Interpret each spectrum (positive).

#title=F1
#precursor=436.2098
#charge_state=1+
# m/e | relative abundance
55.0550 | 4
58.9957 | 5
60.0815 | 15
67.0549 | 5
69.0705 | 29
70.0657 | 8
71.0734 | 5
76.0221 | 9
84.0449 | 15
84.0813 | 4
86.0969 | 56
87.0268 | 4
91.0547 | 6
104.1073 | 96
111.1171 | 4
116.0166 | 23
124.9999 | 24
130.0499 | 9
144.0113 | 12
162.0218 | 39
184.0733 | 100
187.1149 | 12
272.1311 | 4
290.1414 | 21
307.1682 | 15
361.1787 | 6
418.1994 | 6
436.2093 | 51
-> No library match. Candidate ion formulas, none certain: C18H34N3O7S+ (92% of fragment height). Losses from the precursor: C5H7NO3 to 307.1682. By mass alone: 130.0499 C5H8NO3+, 104.1073 C5H14NO+, 91.0547 C7H7+, 86.0969 C5H12N+, 84.0449 C4H6NO+, 70.0657 C4H8N+, 69.0705 C5H9+, 60.0815 C3H10N+. Elutes at 2.3 min.

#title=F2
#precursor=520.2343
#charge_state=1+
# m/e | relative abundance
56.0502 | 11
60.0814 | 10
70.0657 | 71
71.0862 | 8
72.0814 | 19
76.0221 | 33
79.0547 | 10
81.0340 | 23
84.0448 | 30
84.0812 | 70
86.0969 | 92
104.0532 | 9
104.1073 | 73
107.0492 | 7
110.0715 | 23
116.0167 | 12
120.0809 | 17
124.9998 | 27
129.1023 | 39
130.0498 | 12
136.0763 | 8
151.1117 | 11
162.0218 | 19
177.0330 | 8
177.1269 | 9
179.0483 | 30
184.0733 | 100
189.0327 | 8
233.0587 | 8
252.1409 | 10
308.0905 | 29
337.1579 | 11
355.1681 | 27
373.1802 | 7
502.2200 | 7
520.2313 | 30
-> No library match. No formula scored well. By mass alone: 136.0763 C8H10NO+, 130.0498 C5H8NO3+, 120.0809 C8H10N+, 110.0715 C5H8N3+, 104.1073 C5H14NO+, 86.0969 C5H12N+, 84.0812 C5H10N+, 84.0448 C4H6NO+, 81.0340 C5H5O+, 79.0547 C6H7+, 72.0814 C4H10N+, 71.0862 C5H11+, 70.0657 C4H8N+, 60.0814 C3H10N+, 56.0502 C3H6N+. Elutes at 2.3 min.

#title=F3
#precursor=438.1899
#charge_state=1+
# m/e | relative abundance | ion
55.0550 | 7 | C4H7+
56.0503 | 8 | C3H6N+
60.0451 | 13 | C2H6NO+
70.0657 | 84 | C4H8N+
72.0814 | 43 | C4H10N+
74.0607 | 6 | C3H8NO+
79.0547 | 5 | C6H7+
83.0609 | 7 | 
84.0448 | 9 | C4H6NO+
84.0812 | 34 | C5H10N+
86.0969 | 100 | C5H12N+
87.0557 | 6 | 
87.1001 | 7 | 
88.0398 | 5 | C3H6NO2+
91.0545 | 7 | C7H7+
98.0972 | 5 | C6H12N+
104.1073 | 12 | C5H14NO+
110.0715 | 53 | 
116.0707 | 5 | C5H10NO2+
120.0810 | 15 | C8H10N+
124.9999 | 5 | C2H6O4P+
127.0866 | 5 | 
129.1023 | 22 | 
131.0812 | 11 | 
136.0758 | 6 | C8H10NO+
136.0870 | 7 | 
155.0816 | 6 | 
159.0765 | 7 | 
159.1145 | 5 | 
173.1283 | 5 | 
184.0732 | 21 | C5H15NO4P+
187.1113 | 6 | C13H15O+
220.1076 | 5 | 
279.1588 | 16 | C16H23O4+ loss of C2H10NO5P
297.1687 | 7 | 
402.1692 | 6 | C18H29NO7P+ loss of 2 H2O
-> Best ion formula, uncertain: C18H33NO9P+. A better scan would help confirm this. (p = 0.71). Elutes at 2.3 min.

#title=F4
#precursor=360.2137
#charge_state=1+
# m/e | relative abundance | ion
69.0705 | 5 | C5H9+
70.0657 | 34 | C4H8N+
72.0813 | 10 | C4H10N+
84.0812 | 7 | C5H10N+
85.0288 | 10 | C4H5O2+
86.0968 | 100 | C5H12N+
88.0397 | 5 | C3H6NO2+
110.0715 | 4 | C5H8N3+
120.0808 | 9 | C8H10N+
132.1020 | 10 | C6H14NO2+
183.1128 | 6 | C9H15N2O2+ loss of C7H15NO4
201.1234 | 23 | C9H17N2O3+ loss of C7H13NO3
213.1233 | 5 | C10H17N2O3+ loss of C6H13NO3
229.1179 | 28 | C10H17N2O4+ loss of C6H13NO2
245.1282 | 4 | C14H17N2O2+ loss of C2H13NO4
247.1288 | 10 | C10H19N2O5+ loss of C6H11NO
-> [M+H]+ of C16H29N3O6; a weak lead is Leu-Asp-Ile, CCC(C)C(NC(=O)C(CC(=O)O)NC(=O)C(N)CC(C)C)C(=O)O or something close to it. (p = 0.51). Elutes at 2.3 min.
Structure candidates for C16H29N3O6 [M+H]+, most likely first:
  Ile-Asp-Ile, CCC(C)C(N)C(=O)NC(CC(=O)O)C(=O)NC(C(=O)O)C(C)CC: 13%
  Leu-Asp-Ile, CCC(C)C(NC(=O)C(CC(=O)O)NC(=O)C(N)CC(C)C)C(=O)O: 8%
  Ile-Asp-Leu, CCC(C)C(N)C(=O)NC(CC(=O)O)C(=O)NC(CC(C)C)C(=O)O: 6%
  Leu-Asp-Leu, CC(C)CC(N)C(=O)NC(CC(=O)O)C(=O)NC(CC(C)C)C(=O)O: 6%
  something else: 67%

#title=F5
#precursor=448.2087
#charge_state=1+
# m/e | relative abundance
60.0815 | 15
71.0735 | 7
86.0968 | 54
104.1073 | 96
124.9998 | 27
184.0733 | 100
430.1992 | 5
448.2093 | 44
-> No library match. Candidate ion formulas, none certain: C20H35NO8P+ (96% of fragment height). Top candidate: [M+H]+ of C20H34NO8P. Under C20H35NO8P+: peaks explained: 430.1992 C20H33NO7P+, 184.0733 C5H15NO4P+, 124.9998 C2H6O4P+, 104.1073 C5H14NO+, 86.0968 C5H12N+, 60.0815 C3H10N+. Elutes at 2.4 min.

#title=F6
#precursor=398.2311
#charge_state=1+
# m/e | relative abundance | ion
60.0814 | 11 | C3H10N+
81.0704 | 5 | C6H9+
86.0968 | 29 | C5H12N+
104.1072 | 100 | C5H14NO+
124.9999 | 15 | C2H6O4P+
184.0732 | 19 | C5H15NO4P+
398.2296 | 38 | precursor
-> Likely the lipid LPC 9:0 (C17H36NO7P, [M+H]+). (p = 0.73). Elutes at 2.3 min.

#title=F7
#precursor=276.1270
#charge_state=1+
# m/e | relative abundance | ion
56.0502 | 10 | C3H6N+
58.9957 | 11 | C2H3S+
67.0548 | 9 | C5H7+
69.0705 | 6 | C5H9+
74.0065 | 2 | C2H4NS+
76.0221 | 7 | C2H6NS+
79.0547 | 4 | C6H7+ loss of C6H15NO4S
81.0703 | 4 | C6H9+ loss of C6H13NO4S
86.0063 | 14 | C3H4NS+ loss of C9H18O4
86.9903 | 8 | C3H3OS+ loss of C9H19NO3
87.0267 | 3 | C4H7S+ loss of C8H15NO4
88.0397 | 2 | C3H6NO2+ loss of C9H16O2S
91.0546 | 7 | C7H7+ loss of C5H15NO4S
93.0702 | 15 | C7H9+ loss of C5H13NO4S
95.0859 | 5 | C7H11+ loss of C5H11NO4S
97.0110 | 13 | C5H5S+ loss of C7H17NO4
97.0651 | 3 | C6H9O+ loss of C6H13NO3S
105.0007 | 4 | C3H5O2S+ loss of C9H17NO2
107.0857 | 4 | C8H11+ loss of C4H11NO4S
109.1014 | 11 | C8H13+ loss of C4H9NO4S
119.0856 | 4 | C9H11+ loss of C3H11NO4S
125.0418 | 2 | C7H9S+ loss of C5H13NO4
132.0114 | 13 | C4H6NO2S+ loss of C8H16O2
135.0804 | 5 | C9H11O+ loss of C3H11NO3S
137.0961 | 4 | C9H13O+ loss of C3H9NO3S
151.0574 | 4 | C9H11S+ loss of C3H11NO4
154.1225 | 16 | C9H16NO+ loss of C3H6O3S
172.1330 | 6 | C9H18NO2+ loss of C3H4O2S
177.0727 | 3 | C11H13S+ loss of CH9NO4
195.0837 | 5 | C11H15OS+ loss of CH7NO3
212.1102 | 19 | C11H18NOS+ loss of CH2O2 + H2O
213.0942 | 3 | C11H17O2S+ loss of CH5NO2
230.1206 | 13 | C11H20NO2S+ loss of CH2O2
258.1153 | 13 | C12H20NO3S+ loss of H2O
259.0992 | 7 | C12H19O4S+ loss of NH3
276.1259 | 100 | precursor
-> Tentatively 2-(7-carboxyheptyl)-1,3-thiazolidine-4-carboxylic acid, O=C(O)CCCCCCCC1NC(C(=O)O)CS1 (C12H21NO4S, [M+H]+). (p = 0.68). Elutes at 2.3 min.
Structure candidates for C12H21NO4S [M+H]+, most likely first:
  2-(7-carboxyheptyl)-1,3-thiazolidine-4-carboxylic acid, O=C(O)CCCCCCCC1NC(C(=O)O)CS1: 68%
  something else: 32%

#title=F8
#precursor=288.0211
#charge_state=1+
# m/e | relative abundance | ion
65.0392 | 12 | C5H5+
66.0425 | 8 | 
68.0501 | 17 | C4H6N+
69.0534 | 7 | 
92.0498 | 28 | C6H6N+ loss of C4H5ClN2O3S
93.0531 | 31 | 
108.0446 | 68 | C6H6NO+ loss of C4H5ClN2O2S
109.0480 | 73 | 
110.0602 | 10 | C6H8NO+ loss of C4H3ClN2O2S
111.0636 | 10 | 
132.0137 | 8 | 
133.0176 | 4 | C4H6ClN2O+ loss of C6H5NO2S
156.0112 | 89 | C6H6NO2S+ loss of C4H5ClN2O
157.0148 | 100 | 
158.0065 | 11 | 
159.0104 | 14 | C4H5N3O2S+•
288.0200 | 75 | precursor
-> Best ion formula, uncertain: C10H11ClN3O3S+. A better scan would help confirm this. (p = 0.84). Elutes at 2.4 min.

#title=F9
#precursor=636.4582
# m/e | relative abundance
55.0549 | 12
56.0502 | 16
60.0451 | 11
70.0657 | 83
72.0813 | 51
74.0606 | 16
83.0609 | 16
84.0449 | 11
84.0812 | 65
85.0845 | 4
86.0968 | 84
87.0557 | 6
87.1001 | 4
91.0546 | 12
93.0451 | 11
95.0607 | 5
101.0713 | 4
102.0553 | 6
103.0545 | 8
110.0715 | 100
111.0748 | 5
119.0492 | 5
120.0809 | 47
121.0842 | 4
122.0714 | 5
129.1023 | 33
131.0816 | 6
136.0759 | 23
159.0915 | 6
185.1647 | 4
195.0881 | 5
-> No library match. Candidate ion formulas, none certain: C35H62N3O7+ (100% of fragment height). By mass alone: 159.0915 C10H11N2+, 131.0816 C5H11N2O2+, 122.0714 C6H8N3+, 120.0809 C8H10N+, 110.0715 C5H8N3+, 103.0545 C8H7+, 102.0553 C4H8NO2+, 95.0607 C5H7N2+, 93.0451 C5H5N2+, 91.0546 C7H7+, 87.0557 C3H7N2O+, 86.0968 C5H12N+, 84.0812 C5H10N+, 84.0449 C4H6NO+, 83.0609 C4H7N2+, 74.0606 C3H8NO+, 72.0813 C4H10N+, 70.0657 C4H8N+, 60.0451 C2H6NO+, 56.0502 C3H6N+, 55.0549 C4H7+. Elutes at 2.4 min.

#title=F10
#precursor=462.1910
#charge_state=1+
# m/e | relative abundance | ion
70.0657 | 9 | C4H8N+
71.0861 | 17 | C5H11+
74.0065 | 5 | C2H4NS+
76.0221 | 14 | C2H6NS+
81.0339 | 5 | C5H5O+
84.0448 | 26 | C4H6NO+
84.0812 | 5 | C5H10N+
86.0968 | 9 | C5H12N+
88.0219 | 7 | C3H6NS+
95.0859 | 6 | C7H11+
97.0110 | 5 | C5H5S+
99.0807 | 11 | C6H11O+
104.1072 | 4 | C5H14NO+
110.0715 | 5 | C5H8N3+
113.0058 | 13 | C5H5OS+
114.0374 | 72 | C5H8NS+
116.0166 | 16 | C4H6NOS+
120.0808 | 5 | C8H10N+
130.0500 | 7 | C5H8NO3+
136.0757 | 4 | C8H10NO+
144.0115 | 5 | C5H6NO2S+
162.0219 | 12 | C5H8NO3S+
169.0679 | 11 | C9H13OS+
179.0485 | 10 | C5H11N2O3S+
212.1102 | 54 | C11H18NOS+
233.0587 | 4 | 
240.1045 | 8 | 
269.1311 | 4 | C13H21N2O2S+ loss of C6H11NO6
297.1261 | 6 | C14H21N2O3S+ loss of C5H11NO5
308.0903 | 4 | C10H18N3O6S+ loss of C9H14O2
315.1367 | 100 | C14H23N2O4S+ loss of C5H9NO4
387.1574 | 4 | C17H27N2O6S+ loss of C2H5NO2
-> Best ion formula, uncertain: C19H32N3O8S+. (p = 0.66). Elutes at 2.3 min.

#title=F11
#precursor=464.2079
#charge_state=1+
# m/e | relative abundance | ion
55.0549 | 12 | C4H7+
58.9956 | 16 | C2H3S+
60.0451 | 9 | C2H6NO+
67.0549 | 10 | C5H7+
69.0704 | 9 | C5H9+
70.0657 | 87 | C4H8N+
72.0813 | 28 | C4H10N+
74.0606 | 7 | C3H8NO+
76.0220 | 93 | C2H6NS+
79.0547 | 13 | C6H7+
81.0703 | 8 | C6H9+
83.0496 | 25 | C5H7O+
84.0448 | 44 | C4H6NO+
84.0812 | 45 | C5H10N+
86.0968 | 65 | C5H12N+
93.0703 | 14 | C7H9+
95.0858 | 10 | C7H11+
97.0653 | 11 | C6H9O+
104.1072 | 14 | C5H14NO+
110.0714 | 23 | C5H8N3+
116.0165 | 29 | C4H6NOS+
116.0330 | 10 | 
120.0809 | 36 | C8H10N+
129.1022 | 29 | C6H13N2O+
130.0499 | 24 | C5H8NO3+
139.1117 | 89 | C9H15O+
142.0322 | 7 | C6H8NOS+
144.0115 | 16 | C5H6NO2S+
162.0219 | 50 | C5H8NO3S+
171.0837 | 8 | C9H15OS+
177.0330 | 14 | 
179.0483 | 100 | C5H11N2O3S+
184.0731 | 26 | 
233.0587 | 25 | 
308.0904 | 86 | C10H18N3O6S+ loss of C9H16O2
317.1496 | 17 | C17H21N2O4+ loss of C2H13NO4S
-> Likely 4-hydroxynonenal glutathione, CCCCCC(O)C(CC=O)SCC(NC(=O)CCC(N)C(=O)O)C(=O)NCC(=O)O or a close isomer (C19H33N3O8S, [M+H]+). Likely class: Carboxylic acids and derivatives. (p = 0.84). Elutes at 2.3 min.
Structure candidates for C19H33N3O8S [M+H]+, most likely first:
  GSHNA, CCCCCC1OC(O)CC1SCC(NC(=O)CCC(N)C(=O)O)C(=O)NCC(=O)O: 30%
  4-hydroxynonenal glutathione, CCCCCC(O)C(CC=O)SCC(NC(=O)CCC(N)C(=O)O)C(=O)NCC(=O)O: 29%
  something else: 41%

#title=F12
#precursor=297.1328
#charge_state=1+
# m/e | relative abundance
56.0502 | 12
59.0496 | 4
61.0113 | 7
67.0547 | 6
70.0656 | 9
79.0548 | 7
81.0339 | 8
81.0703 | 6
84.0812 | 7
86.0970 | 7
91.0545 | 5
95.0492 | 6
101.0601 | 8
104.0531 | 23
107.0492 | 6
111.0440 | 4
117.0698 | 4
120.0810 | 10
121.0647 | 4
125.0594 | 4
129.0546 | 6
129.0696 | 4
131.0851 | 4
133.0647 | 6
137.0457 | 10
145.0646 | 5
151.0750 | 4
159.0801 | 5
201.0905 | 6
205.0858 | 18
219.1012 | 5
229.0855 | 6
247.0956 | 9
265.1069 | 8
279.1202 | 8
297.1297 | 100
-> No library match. No formula scored well. Losses from the precursor: C6H10O4 to 151.0750, C6H12O6 to 117.0698. By mass alone: 131.0851 C10H11+, 129.0696 C10H9+, 120.0810 C8H10N+, 117.0698 C9H9+, 101.0601 C5H9O2+, 91.0545 C7H7+, 86.0970 C5H12N+, 84.0812 C5H10N+, 81.0703 C6H9+, 81.0339 C5H5O+, 79.0548 C6H7+, 70.0656 C4H8N+, 67.0547 C5H7+, 59.0496 C3H7O+, 56.0502 C3H6N+. Elutes at 2.3 min.

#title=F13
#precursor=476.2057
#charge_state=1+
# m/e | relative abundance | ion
55.0550 | 20 | C4H7+
57.0342 | 6 | C3H5O+
58.9957 | 11 | C2H3S+
67.0548 | 16 | C5H7+
69.0341 | 76 | C4H5O+
69.0705 | 10 | C5H9+
70.0656 | 13 | C4H8N+
72.0813 | 5 | C4H10N+
76.0221 | 84 | C2H6NS+
79.0548 | 8 | C6H7+
81.0342 | 12 | C5H5O+
81.0705 | 21 | C6H9+
83.0860 | 17 | C6H11+
84.0447 | 21 | C4H6NO+
84.0811 | 9 | C5H10N+
86.0967 | 11 | C5H12N+
93.0704 | 5 | C7H9+
95.0493 | 9 | C6H7O+
95.0858 | 5 | C7H11+
105.0701 | 5 | C8H9+
109.1016 | 5 | C8H13+
110.0717 | 8 | C5H8N3+
116.0166 | 19 | C4H6NOS+
129.1021 | 4 | C6H13N2O+
130.0499 | 18 | C5H8NO3+
133.1019 | 5 | C10H13+
142.0323 | 6 | C6H8NOS+
144.0110 | 9 | C5H6NO2S+
145.0607 | 5 | C5H9N2O3+
151.1118 | 7 | C10H15O+
162.0219 | 39 | C5H8NO3S+
169.1224 | 23 | C10H17O2+
177.0329 | 13 | C5H9N2O3S+
179.0484 | 100 | C5H11N2O3S+
233.0589 | 24 | 
308.0903 | 65 | C10H18N3O6S+ loss of C10H16O2
-> Best ion formula, uncertain: C20H34N3O8S+. (p = 0.69). Elutes at 2.4 min.
Structure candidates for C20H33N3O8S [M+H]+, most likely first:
  CCCCCC1OC1C(CC=O)SCC(NC(=O)CCC(N)C(=O)O)C(=O)NCC(=O)O (in silico): 7%
  CCCCCC(O)C(C=CC=O)SCC(NC(=O)CCC(N)C(=O)O)C(=O)NCC(=O)O (in silico): 4%
  something else: 89%

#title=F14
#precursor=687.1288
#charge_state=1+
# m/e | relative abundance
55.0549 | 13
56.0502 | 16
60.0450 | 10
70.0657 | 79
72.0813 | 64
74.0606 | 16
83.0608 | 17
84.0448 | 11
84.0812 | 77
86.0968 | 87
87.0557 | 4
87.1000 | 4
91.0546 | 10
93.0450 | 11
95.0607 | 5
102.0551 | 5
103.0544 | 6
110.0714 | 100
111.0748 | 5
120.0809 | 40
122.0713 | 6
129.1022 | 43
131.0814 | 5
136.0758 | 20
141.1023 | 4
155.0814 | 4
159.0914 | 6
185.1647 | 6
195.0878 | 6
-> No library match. No formula scored well. By mass alone: 159.0914 C10H11N2+, 131.0814 C5H11N2O2+, 122.0713 C6H8N3+, 120.0809 C8H10N+, 110.0714 C5H8N3+, 103.0544 C8H7+, 102.0551 C4H8NO2+, 95.0607 C5H7N2+, 93.0450 C5H5N2+, 91.0546 C7H7+, 86.0968 C5H12N+, 84.0812 C5H10N+, 84.0448 C4H6NO+, 83.0608 C4H7N2+, 74.0606 C3H8NO+, 72.0813 C4H10N+, 70.0657 C4H8N+, 60.0450 C2H6NO+, 56.0502 C3H6N+, 55.0549 C4H7+. Elutes at 2.4 min.

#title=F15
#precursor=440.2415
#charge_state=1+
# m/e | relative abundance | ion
60.0814 | 11 | C3H10N+
86.0968 | 43 | C5H12N+
104.1072 | 67 | C5H14NO+
124.9998 | 23 | C2H6O4P+
184.0732 | 100 | C5H15NO4P+
422.2299 | 7 | C19H37NO7P+ loss of H2O
440.2402 | 35 | precursor
-> Tentatively the lipid PC 11:0 (C19H38NO8P, [M+H]+). (p = 0.95). Elutes at 2.3 min.

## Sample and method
Organism: Golden Syrian hamster
MS platform: Q Exactive Plus
Study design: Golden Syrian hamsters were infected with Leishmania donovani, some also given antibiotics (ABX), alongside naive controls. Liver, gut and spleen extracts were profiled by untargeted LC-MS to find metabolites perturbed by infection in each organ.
Health: infected with Leishmania donovani
Method: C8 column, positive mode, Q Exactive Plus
Material: spleen
Treatment: no antibiotics
Project: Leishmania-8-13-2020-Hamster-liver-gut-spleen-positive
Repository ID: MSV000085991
